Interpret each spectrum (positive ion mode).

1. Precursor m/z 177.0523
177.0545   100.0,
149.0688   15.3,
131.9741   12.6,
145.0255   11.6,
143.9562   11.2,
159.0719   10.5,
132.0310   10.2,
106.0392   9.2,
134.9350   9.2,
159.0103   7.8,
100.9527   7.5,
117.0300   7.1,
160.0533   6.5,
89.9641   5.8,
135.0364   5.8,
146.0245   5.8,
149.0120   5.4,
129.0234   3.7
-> Losses from the precursor: CH4O to 145.0255, CH3NO to 132.0310, C2H4O2 to 117.0300. RT 174 s.

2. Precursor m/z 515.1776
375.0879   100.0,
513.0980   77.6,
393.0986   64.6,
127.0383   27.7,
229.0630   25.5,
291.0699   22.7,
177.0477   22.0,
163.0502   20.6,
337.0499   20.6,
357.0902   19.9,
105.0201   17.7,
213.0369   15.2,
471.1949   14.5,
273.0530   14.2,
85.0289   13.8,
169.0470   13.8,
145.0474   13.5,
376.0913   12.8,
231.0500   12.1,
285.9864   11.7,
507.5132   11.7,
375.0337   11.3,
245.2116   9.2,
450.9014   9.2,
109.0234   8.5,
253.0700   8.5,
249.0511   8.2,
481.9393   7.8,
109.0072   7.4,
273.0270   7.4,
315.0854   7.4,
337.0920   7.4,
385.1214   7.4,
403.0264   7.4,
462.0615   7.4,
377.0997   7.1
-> Best ion formula, uncertain: C23H31O13+. This scan alone may not settle the call. RT 185 s.
Peak assignments: m/z 393.0986 C15H21O12+; m/z 375.0879 C15H19O11+; m/z 337.0920 C16H17O8+; m/z 291.0699 C11H15O9+; m/z 253.0700 C12H13O6+; m/z 231.0500 C9H11O7+; m/z 229.0630 C17H9O+; m/z 213.0369 C9H9O6+; m/z 127.0383 C6H7O3+; m/z 85.0289 C4H5O2+

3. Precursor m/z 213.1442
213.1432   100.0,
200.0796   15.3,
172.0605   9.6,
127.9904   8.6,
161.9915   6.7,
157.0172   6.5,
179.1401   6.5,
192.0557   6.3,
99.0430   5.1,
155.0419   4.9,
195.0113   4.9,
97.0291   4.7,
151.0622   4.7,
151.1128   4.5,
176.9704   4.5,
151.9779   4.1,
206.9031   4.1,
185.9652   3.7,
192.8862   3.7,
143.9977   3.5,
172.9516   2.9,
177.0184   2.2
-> Best ion formula, uncertain: C10H22NaO3+. Another ion of the same compound would help confirm this. RT 231 s.

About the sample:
Sample origin: Citrus sinensis
Instrument: maXis 4G
Material: leaf
Extract: ethanol (100%)
Data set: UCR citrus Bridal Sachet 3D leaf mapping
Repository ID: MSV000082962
